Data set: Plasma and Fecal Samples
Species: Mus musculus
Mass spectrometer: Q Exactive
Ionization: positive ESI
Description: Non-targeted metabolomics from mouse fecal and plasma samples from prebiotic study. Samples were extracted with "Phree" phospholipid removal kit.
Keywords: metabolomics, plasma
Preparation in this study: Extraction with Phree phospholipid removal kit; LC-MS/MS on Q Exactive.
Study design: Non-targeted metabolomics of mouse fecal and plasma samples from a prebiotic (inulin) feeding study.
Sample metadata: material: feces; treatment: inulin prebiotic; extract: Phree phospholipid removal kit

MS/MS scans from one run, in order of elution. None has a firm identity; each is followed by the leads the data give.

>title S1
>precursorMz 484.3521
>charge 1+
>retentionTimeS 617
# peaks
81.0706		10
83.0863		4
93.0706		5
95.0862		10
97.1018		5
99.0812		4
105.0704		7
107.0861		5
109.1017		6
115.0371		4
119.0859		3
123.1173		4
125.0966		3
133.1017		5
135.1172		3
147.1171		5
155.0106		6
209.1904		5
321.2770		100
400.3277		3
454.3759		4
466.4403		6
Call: By mass alone: 133.1017 C10H13+, 109.1017 C8H13+, 105.0704 C8H9+, 97.1018 C7H13+, 95.0862 C7H11+, 81.0706 C6H9+.

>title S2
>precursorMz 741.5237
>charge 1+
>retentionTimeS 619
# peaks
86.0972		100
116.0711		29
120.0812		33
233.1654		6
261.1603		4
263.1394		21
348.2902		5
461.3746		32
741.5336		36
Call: By mass alone: 120.0812 C8H10N+, 116.0711 C5H10NO2+, 86.0972 C5H12N+. Possible markers: 120.0812 (phenylalanine immonium), 86.0972 (leucine or isoleucine immonium).

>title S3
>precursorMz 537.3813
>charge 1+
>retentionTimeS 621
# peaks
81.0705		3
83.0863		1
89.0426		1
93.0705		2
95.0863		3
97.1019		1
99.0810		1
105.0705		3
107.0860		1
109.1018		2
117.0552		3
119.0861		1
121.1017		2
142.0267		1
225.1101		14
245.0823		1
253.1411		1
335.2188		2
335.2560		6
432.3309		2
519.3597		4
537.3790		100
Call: By mass alone: 121.1017 C9H13+, 119.0861 C9H11+, 117.0552 C5H9O3+, 109.1018 C8H13+, 107.0860 C8H11+, 105.0705 C8H9+, 99.0810 C6H11O+, 97.1019 C7H13+, 95.0863 C7H11+, 93.0705 C7H9+, 83.0863 C6H11+, 81.0705 C6H9+.

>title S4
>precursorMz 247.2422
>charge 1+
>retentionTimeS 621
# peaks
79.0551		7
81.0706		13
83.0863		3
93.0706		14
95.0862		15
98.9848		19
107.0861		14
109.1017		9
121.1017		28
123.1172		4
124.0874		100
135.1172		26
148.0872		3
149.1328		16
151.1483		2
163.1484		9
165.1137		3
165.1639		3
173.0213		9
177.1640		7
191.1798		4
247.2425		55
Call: Ion formula C18H31+; adduct and structure open.
Peak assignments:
79.0551 = C6H7+
81.0706 = C6H9+
93.0706 = C7H9+
95.0862 = C7H11+
107.0861 = C8H11+
109.1017 = C8H13+
121.1017 = C9H13+
135.1172 = C10H15+
149.1328 = C11H17+ loss of C7H14
163.1484 = C12H19+ loss of C6H12
177.1640 = C13H21+ loss of C5H10
191.1798 = C14H23+ loss of C4H8
247.2425 = C18H31+ (precursor)
Candidates, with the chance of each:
octadeca-7,9,12-trien-6-ol, CCCCCC=CCC=CC=CC(O)CCCCC as [M+H-H2O]+, p=0.16
octadeca-9,12,15-trien-8-ol, CCC=CCC=CCC=CC(O)CCCCCCC as [M+H-H2O]+, p=0.08
octadeca-3,6,9,12-tetraene, CCC=CCC=CCC=CCC=CCCCCC as [M+H]+, p=0.06
none of these, p=0.70

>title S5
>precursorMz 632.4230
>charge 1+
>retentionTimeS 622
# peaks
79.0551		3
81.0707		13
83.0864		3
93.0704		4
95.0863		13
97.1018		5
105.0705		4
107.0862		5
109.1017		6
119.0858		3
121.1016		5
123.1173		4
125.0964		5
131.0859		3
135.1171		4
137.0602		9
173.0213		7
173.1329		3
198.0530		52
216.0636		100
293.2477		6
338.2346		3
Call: By mass alone: 125.0964 C8H13O+, 109.1017 C8H13+, 107.0862 C8H11+, 95.0863 C7H11+, 81.0707 C6H9+.

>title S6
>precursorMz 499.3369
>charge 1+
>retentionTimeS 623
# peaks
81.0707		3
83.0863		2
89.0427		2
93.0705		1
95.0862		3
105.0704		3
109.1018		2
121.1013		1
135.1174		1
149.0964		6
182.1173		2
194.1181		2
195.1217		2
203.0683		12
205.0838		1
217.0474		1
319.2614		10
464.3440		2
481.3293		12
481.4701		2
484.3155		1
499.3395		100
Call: By mass alone: 135.1174 C10H15+, 121.1013 C9H13+, 109.1018 C8H13+, 105.0704 C8H9+, 95.0862 C7H11+, 93.0705 C7H9+, 83.0863 C6H11+, 81.0707 C6H9+.

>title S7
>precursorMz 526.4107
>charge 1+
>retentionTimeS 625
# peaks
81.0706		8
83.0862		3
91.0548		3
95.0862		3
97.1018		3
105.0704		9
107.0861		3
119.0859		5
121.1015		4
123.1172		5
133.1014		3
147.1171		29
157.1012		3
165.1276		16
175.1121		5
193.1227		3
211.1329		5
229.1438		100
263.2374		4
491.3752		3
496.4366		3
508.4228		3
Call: Tentative composition C30H56NO6+.
Peak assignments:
81.0706 = C6H9+
105.0704 = C8H9+
119.0859 = C9H11+
121.1015 = C9H13+
123.1172 = C9H15+
147.1171 = C11H15+
165.1276 = C11H17O+
175.1121 = C12H15O+
211.1329 = C12H19O3+
229.1438 = C12H21O4+

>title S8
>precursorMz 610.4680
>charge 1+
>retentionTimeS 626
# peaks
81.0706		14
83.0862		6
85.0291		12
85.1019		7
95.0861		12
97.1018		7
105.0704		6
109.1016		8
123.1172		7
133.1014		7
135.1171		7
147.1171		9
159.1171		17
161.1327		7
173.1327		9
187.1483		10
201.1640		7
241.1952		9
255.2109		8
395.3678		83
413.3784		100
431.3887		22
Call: Tentatively CCC(CCC(C)C1CCC2C3C(O)C=C4CC(OC5OC(CO)C(O)C(O)C5O)CCC4(C)C3CCC12C)C(C)C or a related isomer (C35H60O7, [M+NH4]+). Likely class: Steroids and steroid derivatives.
Peak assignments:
81.0706 = C6H9+
83.0862 = C6H11+
85.0291 = C4H5O2+
85.1019 = C6H13+
95.0861 = C7H11+
97.1018 = C7H13+
105.0704 = C8H9+
109.1016 = C8H13+
123.1172 = C9H15+
133.1014 = C10H13+
135.1171 = C10H15+
147.1171 = C11H15+
159.1171 = C12H15+
161.1327 = C12H17+
173.1327 = C13H17+
187.1483 = C14H19+
201.1640 = C15H21+
241.1952 = C18H25+
255.2109 = C19H27+
413.3784 = C29H49O+
431.3887 = C29H51O2+
Candidates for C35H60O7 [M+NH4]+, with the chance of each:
CCC(CCC(C)C1CCC2C3C(O)C=C4CC(OC5OC(CO)C(O)C(O)C5O)CCC4(C)C3CCC12C)C(C)C, p=0.26
none of these, p=0.74

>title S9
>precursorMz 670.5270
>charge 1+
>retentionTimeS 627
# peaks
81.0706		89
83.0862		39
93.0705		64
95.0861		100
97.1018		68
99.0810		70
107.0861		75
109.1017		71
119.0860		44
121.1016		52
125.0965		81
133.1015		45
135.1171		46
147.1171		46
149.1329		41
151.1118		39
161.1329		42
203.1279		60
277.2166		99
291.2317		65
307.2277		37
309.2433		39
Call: Tentative formulas, best first: C38H72NO8+ (100% of fragment height). Top candidate: [M+H]+ of C38H71NO8. Under C38H72NO8+: assigned ions: 309.2433 C19H33O3+, 307.2277 C19H31O3+, 291.2317 C19H31O2+, 277.2166 C18H29O2+, 203.1279 C10H19O4+, 161.1329 C12H17+, 151.1118 C10H15O+, 149.1329 C11H17+, 147.1171 C11H15+, 135.1171 C10H15+, 133.1015 C10H13+, 125.0965 C8H13O+, 121.1016 C9H13+, 119.0860 C9H11+, 109.1017 C8H13+, 107.0861 C8H11+, 99.0810 C6H11O+, 97.1018 C7H13+, 95.0861 C7H11+, 93.0705 C7H9+, 83.0862 C6H11+, 81.0706 C6H9+.

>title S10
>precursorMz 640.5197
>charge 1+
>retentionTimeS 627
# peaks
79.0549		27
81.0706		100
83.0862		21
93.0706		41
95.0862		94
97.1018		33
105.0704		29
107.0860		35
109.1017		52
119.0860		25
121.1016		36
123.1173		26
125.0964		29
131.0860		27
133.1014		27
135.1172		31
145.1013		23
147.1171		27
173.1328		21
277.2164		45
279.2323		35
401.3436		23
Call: By mass alone: 173.1328 C13H17+, 147.1171 C11H15+, 145.1013 C11H13+, 135.1172 C10H15+, 133.1014 C10H13+, 131.0860 C10H11+, 125.0964 C8H13O+, 123.1173 C9H15+, 121.1016 C9H13+, 119.0860 C9H11+, 109.1017 C8H13+, 107.0860 C8H11+, 105.0704 C8H9+, 97.1018 C7H13+, 95.0862 C7H11+, 93.0706 C7H9+, 83.0862 C6H11+, 81.0706 C6H9+, 79.0549 C6H7+.

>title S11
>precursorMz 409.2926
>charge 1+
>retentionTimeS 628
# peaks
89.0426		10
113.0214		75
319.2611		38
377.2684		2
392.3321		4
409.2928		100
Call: Ion C22H42NaO5+, likely [M+Na]+ of C22H42O5; structure open.
Peak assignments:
113.0214 = C3H6NaO3+
319.2611 = C19H36NaO2+ loss of C3H6O3
409.2928 = C22H42NaO5+ (precursor)

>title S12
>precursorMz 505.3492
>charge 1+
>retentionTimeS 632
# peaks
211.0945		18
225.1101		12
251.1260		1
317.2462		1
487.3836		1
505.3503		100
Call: Tentative formulas, best first: C28H50NaO6+ (92% of fragment height).

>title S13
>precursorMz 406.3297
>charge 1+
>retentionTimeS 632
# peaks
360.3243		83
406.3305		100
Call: Ion C23H45NNaO3+, likely [M+Na]+ of C23H45NO3; structure open.
Peak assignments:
360.3243 = C22H43NNaO+ loss of CH2O2
406.3305 = C23H45NNaO3+ (precursor)
Candidates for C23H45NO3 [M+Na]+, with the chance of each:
Serinolamide A, CCCCCCCCCCCCCC=CCCC(=O)N(C)C(CO)COC, p=0.26
11-(dodecanoylamino)undecanoic acid, CCCCCCCCCCCC(=O)NCCCCCCCCCCC(=O)O, p=0.04
none of these, p=0.70

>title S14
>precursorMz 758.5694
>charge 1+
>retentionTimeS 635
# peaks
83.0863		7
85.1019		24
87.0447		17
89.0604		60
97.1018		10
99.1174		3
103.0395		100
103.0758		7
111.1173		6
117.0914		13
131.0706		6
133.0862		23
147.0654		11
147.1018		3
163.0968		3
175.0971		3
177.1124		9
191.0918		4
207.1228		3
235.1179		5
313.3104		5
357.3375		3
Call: By mass alone: 131.0706 C6H11O3+, 117.0914 C6H13O2+, 111.1173 C8H15+, 103.0758 C5H11O2+, 103.0395 C4H7O3+, 97.1018 C7H13+, 89.0604 C4H9O2+, 87.0447 C4H7O2+, 85.1019 C6H13+, 83.0863 C6H11+. Possible markers: 89.0604 (polyethylene glycol unit).

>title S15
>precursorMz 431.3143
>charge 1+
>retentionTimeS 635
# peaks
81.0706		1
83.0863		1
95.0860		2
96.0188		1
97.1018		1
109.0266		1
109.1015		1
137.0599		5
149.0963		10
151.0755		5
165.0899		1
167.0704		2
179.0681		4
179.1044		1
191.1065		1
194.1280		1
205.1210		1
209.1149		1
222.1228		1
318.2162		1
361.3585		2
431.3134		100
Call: Tentative composition C25H44NaO4+. This ion alone may not settle the call.
Peak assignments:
81.0706 = C6H9+
83.0863 = C6H11+
95.0860 = C7H11+
97.1018 = C7H13+
109.0266 = C4H6NaO2+
109.1015 = C8H13+
137.0599 = C8H9O2+
149.0963 = C10H13O+
151.0755 = C9H11O2+
165.0899 = C8H14NaO2+
167.0704 = C9H11O3+
179.0681 = C8H12NaO3+
179.1044 = C9H16NaO2+
191.1065 = C12H15O2+
205.1210 = C11H18NaO2+
209.1149 = C10H18NaO3+
431.3134 = C25H44NaO4+ (precursor)

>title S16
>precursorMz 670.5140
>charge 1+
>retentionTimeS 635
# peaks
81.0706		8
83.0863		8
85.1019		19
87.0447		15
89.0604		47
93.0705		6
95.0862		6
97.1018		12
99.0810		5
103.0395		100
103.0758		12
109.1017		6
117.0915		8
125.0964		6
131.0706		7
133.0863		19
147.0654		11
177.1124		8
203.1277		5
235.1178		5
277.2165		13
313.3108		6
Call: Ion C34H72NO11+, likely [M+NH4]+ of C34H68O11; structure open. This scan alone may not settle the call.
Peak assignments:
81.0706 = C6H9+
83.0863 = C6H11+
85.1019 = C6H13+
87.0447 = C4H7O2+
89.0604 = C4H9O2+
93.0705 = C7H9+
95.0862 = C7H11+
97.1018 = C7H13+
99.0810 = C6H11O+
103.0395 = C4H7O3+
103.0758 = C5H11O2+
109.1017 = C8H13+
117.0915 = C6H13O2+
125.0964 = C8H13O+
131.0706 = C6H11O3+
133.0863 = C6H13O3+
147.0654 = C6H11O4+
177.1124 = C8H17O4+
203.1277 = C10H19O4+
235.1178 = C10H19O6+
277.2165 = C18H29O2+
313.3108 = C20H41O2+
Candidates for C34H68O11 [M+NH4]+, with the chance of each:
CCCCCCCCCCCCCCCCOCCOCCOCCOCCOCCOCCOCCOCCOCC(=O)O, p=0.42
none of these, p=0.58

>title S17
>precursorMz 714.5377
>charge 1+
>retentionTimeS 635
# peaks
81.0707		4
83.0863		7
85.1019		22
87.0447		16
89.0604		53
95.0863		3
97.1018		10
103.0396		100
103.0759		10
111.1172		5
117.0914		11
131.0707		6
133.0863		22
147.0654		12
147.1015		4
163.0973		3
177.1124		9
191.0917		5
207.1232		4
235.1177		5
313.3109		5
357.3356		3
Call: Tentatively CCCCCCCCCCCCCCCCOCCOCCOCCOCCOCCOCCOCCOCCOCCOCC(=O)O or a related isomer (C36H72O12, [M+NH4]+).
Peak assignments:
83.0863 = C6H11+
85.1019 = C6H13+
87.0447 = C4H7O2+
89.0604 = C4H9O2+
97.1018 = C7H13+
103.0396 = C4H7O3+
103.0759 = C5H11O2+
111.1172 = C8H15+
117.0914 = C6H13O2+
131.0707 = C6H11O3+
133.0863 = C6H13O3+
147.0654 = C6H11O4+
177.1124 = C8H17O4+
191.0917 = C8H15O5+
235.1177 = C10H19O6+
313.3109 = C20H41O2+
Candidates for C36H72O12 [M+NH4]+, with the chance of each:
CCCCCCCCCCCCCCCCOCCOCCOCCOCCOCCOCCOCCOCCOCCOCC(=O)O, p=0.53
none of these, p=0.47

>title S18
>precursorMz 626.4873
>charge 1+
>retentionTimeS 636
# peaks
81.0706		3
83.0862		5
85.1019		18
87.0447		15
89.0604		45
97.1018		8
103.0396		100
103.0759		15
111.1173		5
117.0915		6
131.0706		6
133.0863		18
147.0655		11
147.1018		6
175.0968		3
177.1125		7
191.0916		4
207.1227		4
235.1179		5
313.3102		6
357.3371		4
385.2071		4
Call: Tentatively CCCCCCCCCCCCCCCCOCCOCCOCCOCCOCCOCCOCCOCC(=O)O or a related isomer (C32H64O10, [M+NH4]+). Likely class: Carboxylic acids and derivatives.
Peak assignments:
83.0862 = C6H11+
85.1019 = C6H13+
87.0447 = C4H7O2+
89.0604 = C4H9O2+
97.1018 = C7H13+
103.0396 = C4H7O3+
103.0759 = C5H11O2+
111.1173 = C8H15+
117.0915 = C6H13O2+
131.0706 = C6H11O3+
133.0863 = C6H13O3+
147.0655 = C6H11O4+
147.1018 = C7H15O3+
177.1125 = C8H17O4+
191.0916 = C8H15O5+
235.1179 = C10H19O6+
313.3102 = C20H41O2+
357.3371 = C22H45O3+
Candidates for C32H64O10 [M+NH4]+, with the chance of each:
CCCCCCCCCCCCCCCCOCCOCCOCCOCCOCCOCCOCCOCC(=O)O, p=0.68
none of these, p=0.32

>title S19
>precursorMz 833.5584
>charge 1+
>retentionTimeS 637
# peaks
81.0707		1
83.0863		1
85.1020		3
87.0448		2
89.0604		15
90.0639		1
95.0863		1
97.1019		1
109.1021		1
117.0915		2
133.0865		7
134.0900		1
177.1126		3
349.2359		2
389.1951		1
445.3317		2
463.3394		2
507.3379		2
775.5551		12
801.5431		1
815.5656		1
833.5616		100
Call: By mass alone: 133.0865 C6H13O3+, 117.0915 C6H13O2+, 109.1021 C8H13+, 97.1019 C7H13+, 95.0863 C7H11+, 89.0604 C4H9O2+, 87.0448 C4H7O2+, 85.1020 C6H13+, 83.0863 C6H11+, 81.0707 C6H9+. Possible markers: 133.0865 (polyethylene glycol unit), 89.0604 (polyethylene glycol unit).

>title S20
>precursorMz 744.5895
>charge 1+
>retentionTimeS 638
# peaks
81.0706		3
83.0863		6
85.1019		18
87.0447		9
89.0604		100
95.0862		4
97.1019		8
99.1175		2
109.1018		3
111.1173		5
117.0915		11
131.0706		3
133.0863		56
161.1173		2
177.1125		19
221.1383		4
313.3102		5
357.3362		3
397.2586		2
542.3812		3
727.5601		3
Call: Tentatively CCCCCCCCCCCCCCCCOCCOCCOCCOCCOCCOCCOCCOCCOCCOCCOCCO or a related isomer (C38H78O12, [M+NH4]+). Likely class: Organooxygen compounds.
Peak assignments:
83.0863 = C6H11+
85.1019 = C6H13+
87.0447 = C4H7O2+
89.0604 = C4H9O2+
95.0862 = C7H11+
97.1019 = C7H13+
111.1173 = C8H15+
117.0915 = C6H13O2+
133.0863 = C6H13O3+
177.1125 = C8H17O4+
313.3102 = C20H41O2+
Candidates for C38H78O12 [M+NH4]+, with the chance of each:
CCCCCCCCCCCCCCCCOCCOCCOCCOCCOCCOCCOCCOCCOCCOCCOCCO, p=0.62
none of these, p=0.38

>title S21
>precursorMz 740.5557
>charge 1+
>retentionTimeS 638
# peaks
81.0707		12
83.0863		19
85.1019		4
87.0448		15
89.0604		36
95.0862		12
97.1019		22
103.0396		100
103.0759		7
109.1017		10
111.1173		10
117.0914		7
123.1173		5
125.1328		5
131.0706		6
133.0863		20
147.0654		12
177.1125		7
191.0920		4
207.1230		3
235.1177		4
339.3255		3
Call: Tentatively CCCCCCCCC=CCCCCCCCCOCCOCCOCCOCCOCCOCCOCCOCCOCCOCC(=O)O or a related isomer (C38H74O12, [M+NH4]+). Likely class: Carboxylic acids and derivatives.
Peak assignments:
81.0707 = C6H9+
83.0863 = C6H11+
85.1019 = C6H13+
87.0448 = C4H7O2+
89.0604 = C4H9O2+
95.0862 = C7H11+
97.1019 = C7H13+
103.0396 = C4H7O3+
103.0759 = C5H11O2+
109.1017 = C8H13+
111.1173 = C8H15+
117.0914 = C6H13O2+
123.1173 = C9H15+
125.1328 = C9H17+
131.0706 = C6H11O3+
133.0863 = C6H13O3+
147.0654 = C6H11O4+
177.1125 = C8H17O4+
235.1177 = C10H19O6+
Candidates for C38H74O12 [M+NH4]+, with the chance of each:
CCCCCCCCC=CCCCCCCCCOCCOCCOCCOCCOCCOCCOCCOCCOCCOCC(=O)O, p=0.53
none of these, p=0.47

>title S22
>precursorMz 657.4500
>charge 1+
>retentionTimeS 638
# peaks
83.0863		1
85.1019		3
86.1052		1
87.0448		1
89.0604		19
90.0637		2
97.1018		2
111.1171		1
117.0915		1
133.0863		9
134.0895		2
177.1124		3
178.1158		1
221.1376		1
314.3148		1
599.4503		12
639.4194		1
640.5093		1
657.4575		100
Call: By mass alone: 133.0863 C6H13O3+, 117.0915 C6H13O2+, 97.1018 C7H13+, 89.0604 C4H9O2+, 87.0448 C4H7O2+, 85.1019 C6H13+, 83.0863 C6H11+. Possible markers: 133.0863 (polyethylene glycol unit), 89.0604 (polyethylene glycol unit).
